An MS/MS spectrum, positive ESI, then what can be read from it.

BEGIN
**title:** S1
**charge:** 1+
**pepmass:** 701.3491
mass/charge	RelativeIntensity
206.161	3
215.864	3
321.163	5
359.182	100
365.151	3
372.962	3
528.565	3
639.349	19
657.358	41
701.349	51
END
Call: Ion C36H54NaO12+, likely [M+Na]+ of C36H54O12; structure open. Confidence 0.76. RT = 17.8 min.
Peak assignments: 321.163 C25H21+; 359.182 C19H28NaO5+; 639.349 C35H52NaO9+; 657.358 C35H54NaO10+; 701.349 C36H54NaO12+ precursor

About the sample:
Source given for the study: environmental samples
Mass spectrometer: Q Exactive
Preparation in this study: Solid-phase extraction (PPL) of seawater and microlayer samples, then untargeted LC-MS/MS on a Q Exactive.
Run details: setting: seaspray mesocosm; material: filter; extract: solid-phase extraction (PPL)
Project: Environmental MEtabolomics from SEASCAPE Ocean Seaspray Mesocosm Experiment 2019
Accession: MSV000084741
